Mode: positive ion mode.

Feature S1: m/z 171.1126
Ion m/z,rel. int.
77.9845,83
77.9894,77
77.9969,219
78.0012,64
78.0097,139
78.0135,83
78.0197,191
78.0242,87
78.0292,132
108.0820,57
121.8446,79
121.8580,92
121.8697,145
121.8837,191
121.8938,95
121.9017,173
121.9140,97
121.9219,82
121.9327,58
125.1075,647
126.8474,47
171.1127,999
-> Likely formula C8H14N2O2 ([M+H]+, ion C8H15N2O2+). RT = 10.7 min

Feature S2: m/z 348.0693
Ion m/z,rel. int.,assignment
77.9930,24,
78.0068,23,
78.0183,39,
97.0289,45,C5H5O2+
119.0355,31,
121.8588,28,
121.8851,40,
121.9081,37,
136.0618,999,
137.0455,33,
348.0698,237,C10H15N5O7P+ precursor
-> [M+H]+ of C10H14N5O7P, probably adenosine 5'-monophosphate, Nc1ncnc2c1ncn2C1OC(COP(=O)(O)O)C(O)C1O. Class: Purine nucleotides. Estimated probability 0.76. RT = 10.9 min.
Ranked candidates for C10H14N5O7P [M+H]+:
- 0.76 adenosine 5'-monophosphate, Nc1ncnc2c1ncn2C1OC(COP(=O)(O)O)C(O)C1O
- 0.04 2'-Adenylic acid, Nc1ncnc2c1ncn2C1OC(CO)C(O)C1OP(=O)(O)O
- 0.03 3'-AMP, Nc1ncnc2c1ncn2C1OC(CO)C(OP(=O)(O)O)C1O
- 0.17 none of these

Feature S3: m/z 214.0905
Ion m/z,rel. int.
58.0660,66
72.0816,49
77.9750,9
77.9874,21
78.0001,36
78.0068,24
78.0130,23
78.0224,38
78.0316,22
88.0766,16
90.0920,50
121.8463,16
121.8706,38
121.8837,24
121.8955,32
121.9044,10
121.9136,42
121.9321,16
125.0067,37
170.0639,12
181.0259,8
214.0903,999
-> Formula: undetermined. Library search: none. RT = 9.8 min

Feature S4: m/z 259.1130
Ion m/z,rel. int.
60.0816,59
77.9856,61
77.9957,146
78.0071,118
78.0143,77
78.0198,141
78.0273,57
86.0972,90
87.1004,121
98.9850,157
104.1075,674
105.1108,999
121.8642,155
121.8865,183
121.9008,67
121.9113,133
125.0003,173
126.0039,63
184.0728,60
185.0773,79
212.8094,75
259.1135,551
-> Formula: undetermined. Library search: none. RT = 11.2 min

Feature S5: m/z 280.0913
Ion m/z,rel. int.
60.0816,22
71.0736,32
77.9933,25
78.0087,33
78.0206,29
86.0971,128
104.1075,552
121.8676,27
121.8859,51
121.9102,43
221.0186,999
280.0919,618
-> Glycero-3-phosphocholine, C[N+](C)(C)CCOP(=O)([O-])OCC(O)CO; C8H20NO6P, [M+Na]+. No standard was run. RT = 10.9 min

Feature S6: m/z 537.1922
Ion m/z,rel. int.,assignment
71.0738,54,
77.9843,40,
77.9941,58,
78.0050,28,
78.0177,90,
78.0303,33,
86.0971,127,C5H12N+
104.1074,617,C5H14NO+ choline
121.8388,24,
121.8583,33,
121.8692,59,
121.8889,90,
121.9034,52,
121.9150,47,
121.9286,28,
210.2648,102,
221.0184,603,
280.0920,999,
487.5155,25,
487.5877,26,
487.7240,28,
537.1948,838,C16H40N2NaO12P2+ precursor
-> [2M+Na]+ of C8H20NO6P, probably Glycero-3-phosphocholine, C[N+](C)(C)CCOP(=O)([O-])OCC(O)CO. This ion alone may not settle the call. Estimated probability 0.83. RT = 10.9 min

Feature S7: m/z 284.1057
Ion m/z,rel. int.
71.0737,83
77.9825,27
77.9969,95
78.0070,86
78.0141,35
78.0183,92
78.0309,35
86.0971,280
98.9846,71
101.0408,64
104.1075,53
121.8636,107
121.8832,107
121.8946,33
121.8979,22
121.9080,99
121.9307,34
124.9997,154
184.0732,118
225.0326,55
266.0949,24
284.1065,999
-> Formula: undetermined. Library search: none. RT = 10.8 min

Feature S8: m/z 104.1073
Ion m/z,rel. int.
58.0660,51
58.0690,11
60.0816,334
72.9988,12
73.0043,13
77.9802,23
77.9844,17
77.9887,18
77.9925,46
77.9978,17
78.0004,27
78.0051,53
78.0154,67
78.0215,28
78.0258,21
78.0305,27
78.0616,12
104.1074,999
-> Neutral losses: C2H6O to 58.0660. Formula: undetermined. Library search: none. RT = 10.7 min

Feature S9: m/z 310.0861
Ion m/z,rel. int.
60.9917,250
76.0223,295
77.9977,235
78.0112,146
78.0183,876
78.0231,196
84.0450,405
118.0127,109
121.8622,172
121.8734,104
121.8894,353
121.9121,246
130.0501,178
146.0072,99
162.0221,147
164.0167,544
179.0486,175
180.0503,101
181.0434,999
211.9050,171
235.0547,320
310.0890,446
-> Neutral losses: C2H5NO2 to 235.0547. Formula: undetermined. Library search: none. RT = 11.5 min

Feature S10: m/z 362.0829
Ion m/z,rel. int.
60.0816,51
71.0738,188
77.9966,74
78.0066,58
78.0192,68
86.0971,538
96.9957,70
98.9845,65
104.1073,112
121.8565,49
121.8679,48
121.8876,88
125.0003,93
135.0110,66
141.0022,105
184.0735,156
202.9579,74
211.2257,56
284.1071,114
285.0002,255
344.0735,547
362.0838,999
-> Formula: undetermined. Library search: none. RT = 10.7 min

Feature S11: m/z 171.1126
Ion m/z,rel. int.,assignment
57.0579,56,
77.9843,66,
77.9899,46,
77.9993,127,
78.0088,143,
78.0135,58,
78.0213,129,C4H2N2+•
78.0281,57,
78.0333,70,C5H4N+ loss of C3H11NO2
84.0814,90,C5H10N+ loss of C3H5NO2
108.0817,51,C7H10N+ loss of CH5NO2
108.9897,42,
109.0068,40,
121.8508,42,
121.8683,169,
121.8881,217,
121.8965,74,
121.9101,186,
121.9348,64,
125.1075,790,C7H13N2+ loss of CH2O2
127.1448,40,
171.1129,999,C8H15N2O2+ precursor
-> Likely formula C8H14N2O2 ([M+H]+, ion C8H15N2O2+). Estimated probability 0.80. RT = 9.4 min

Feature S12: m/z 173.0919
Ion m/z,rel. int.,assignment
70.0659,999,C4H8N+
77.9851,56,
77.9971,112,C4NO+ loss of C3H13NO2
78.0101,71,
78.0202,124,
78.0296,44,
78.0340,22,
121.8443,42,
121.8687,107,
121.8823,40,
121.8933,76,
121.9024,33,
121.9112,127,
121.9311,44,
173.0924,149,C7H13N2O3+ precursor
-> Likely formula C7H12N2O3 ([M+H]+, ion C7H13N2O3+). Class: Carboxylic acids and derivatives. Estimated probability 0.73. RT = 9.8 min.
Ranked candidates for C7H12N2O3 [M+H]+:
- 0.10 H-pro-gly-oh, O=C(O)CNC(=O)C1CCCN1
- 0.03 Glycyl-L-proline, NCC(=O)N1CCCC1C(=O)O
- 0.87 none of these

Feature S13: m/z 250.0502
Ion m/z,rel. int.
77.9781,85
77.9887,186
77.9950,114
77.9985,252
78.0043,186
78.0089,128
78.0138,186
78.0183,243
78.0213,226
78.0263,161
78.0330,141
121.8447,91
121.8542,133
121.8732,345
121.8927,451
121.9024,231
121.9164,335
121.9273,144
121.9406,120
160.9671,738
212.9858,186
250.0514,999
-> Likely inorganic or metal-containing ion. This scan alone may not settle the call. Estimated probability 0.78. RT = 9.5 min

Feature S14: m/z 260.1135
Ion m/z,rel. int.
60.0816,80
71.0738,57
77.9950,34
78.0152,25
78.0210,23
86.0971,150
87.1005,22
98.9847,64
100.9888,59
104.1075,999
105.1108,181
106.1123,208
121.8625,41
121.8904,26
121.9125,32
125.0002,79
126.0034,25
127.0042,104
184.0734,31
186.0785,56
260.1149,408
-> Candidate ion formulas, none certain: C12H22NOS2+, score 0.14. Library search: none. RT = 10.8 min

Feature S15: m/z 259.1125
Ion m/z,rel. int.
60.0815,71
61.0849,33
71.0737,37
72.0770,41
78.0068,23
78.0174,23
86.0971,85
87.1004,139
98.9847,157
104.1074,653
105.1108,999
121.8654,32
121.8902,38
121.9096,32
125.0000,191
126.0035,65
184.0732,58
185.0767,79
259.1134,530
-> The ion is C8H21NO6P+. What was isolated is the M+1 isotope of that ion. RT = 10.8 min

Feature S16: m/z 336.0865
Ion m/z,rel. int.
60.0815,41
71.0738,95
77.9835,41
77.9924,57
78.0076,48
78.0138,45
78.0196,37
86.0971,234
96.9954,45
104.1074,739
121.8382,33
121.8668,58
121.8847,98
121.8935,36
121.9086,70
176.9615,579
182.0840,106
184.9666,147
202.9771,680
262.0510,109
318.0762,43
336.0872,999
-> Formula: undetermined. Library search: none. RT = 10.7 min

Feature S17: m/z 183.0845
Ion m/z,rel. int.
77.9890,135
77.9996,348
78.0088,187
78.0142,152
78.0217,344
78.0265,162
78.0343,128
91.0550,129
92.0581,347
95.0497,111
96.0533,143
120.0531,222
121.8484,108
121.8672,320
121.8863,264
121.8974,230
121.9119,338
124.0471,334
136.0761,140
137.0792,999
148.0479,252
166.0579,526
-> The ion is C9H12NO3+. What was isolated is the M+1 isotope of that ion. RT = 9.5 min

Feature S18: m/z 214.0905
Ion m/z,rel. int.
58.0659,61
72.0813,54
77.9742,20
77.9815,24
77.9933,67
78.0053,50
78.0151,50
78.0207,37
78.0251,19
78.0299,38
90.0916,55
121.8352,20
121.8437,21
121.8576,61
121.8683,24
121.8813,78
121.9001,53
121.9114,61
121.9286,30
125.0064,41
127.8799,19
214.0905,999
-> Formula: undetermined. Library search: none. RT = 11.0 min

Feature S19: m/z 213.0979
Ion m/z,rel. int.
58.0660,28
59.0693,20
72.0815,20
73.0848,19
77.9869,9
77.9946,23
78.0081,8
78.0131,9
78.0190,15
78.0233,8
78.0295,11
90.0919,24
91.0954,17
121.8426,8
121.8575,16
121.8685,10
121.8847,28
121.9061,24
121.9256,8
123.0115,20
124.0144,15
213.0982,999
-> The ion is C7H18NO4S+. What was isolated is the M+1 isotope of that ion. RT = 10.7 min

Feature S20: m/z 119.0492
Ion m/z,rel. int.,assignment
65.0394,187,C5H5+ loss of C3H2O
77.9654,39,
77.9717,42,
77.9773,33,
77.9838,43,
77.9884,67,
77.9994,193,
78.0064,49,
78.0112,156,
78.0162,106,
78.0201,131,
78.0252,99,
78.0338,106,
91.0548,999,C7H7+ loss of CO
95.0173,40,
119.0492,261,C8H7O+ precursor
-> Best ion formula, uncertain: C8H7O+. Estimated probability 0.51. RT = 9.6 min.
Ranked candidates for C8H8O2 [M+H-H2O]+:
- 0.30 Phenylacetic acid, O=C(O)Cc1ccccc1
- 0.70 none of these

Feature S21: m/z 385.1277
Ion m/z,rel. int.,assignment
77.9866,42,
77.9971,99,C4NO+
78.0068,67,
78.0148,51,
78.0196,96,CH4NO3+
78.0275,39,
78.0320,33,
88.0222,449,C3H6NS+
119.0354,40,
121.8444,37,
121.8641,92,
121.8835,82,
121.8999,62,
121.9097,92,
121.9243,34,
121.9338,32,
134.0271,631,C4H8NO2S+ (piece *SCCC(N)C(=O)O)
136.0618,999,
137.0458,32,
210.9758,68,
250.0741,206,C13H8N5O+
385.1288,259,C14H21N6O5S+ precursor
-> [M+H]+ of C14H20N6O5S, probably S-adenosylhomocysteine, Nc1ncnc2c1ncn2C1OC(CSCCC(N)C(=O)O)C(O)C1O. Estimated probability 0.87. RT = 9.9 min.
Ranked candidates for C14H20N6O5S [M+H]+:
- 0.87 S-adenosylhomocysteine, Nc1ncnc2c1ncn2C1OC(CSCCC(N)C(=O)O)C(O)C1O
- 0.13 none of these

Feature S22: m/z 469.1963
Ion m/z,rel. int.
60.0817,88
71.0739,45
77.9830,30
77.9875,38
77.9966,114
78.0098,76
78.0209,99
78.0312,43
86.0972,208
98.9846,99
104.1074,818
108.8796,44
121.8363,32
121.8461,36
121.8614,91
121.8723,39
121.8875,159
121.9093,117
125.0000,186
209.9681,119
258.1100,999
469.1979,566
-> Formula: undetermined. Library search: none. RT = 10.9 min

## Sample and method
Species: Mus musculus
Mass spectrometer: Thermo Q Exactive HF hybrid Orbitrap
Preparation in this study: Cell pellets extracted with 80% methanol plus amino acid standards, bead homogenized, dried, reconstituted in water; ZIC-pHILIC column, Q Exactive HF, polarity switching data-dependent acquisition.
Treatment: DON (6-diazo-5-oxo-L-norleucine)
Material: cultured cells
Sample metadata: chromatography: HILIC; SeQuant ZIC- pHILIC (150 x 2.1mm, 5um)
Study: Targeting Pancreatic Cancer Metabolic Dependencies through Glutamine Antagonism.
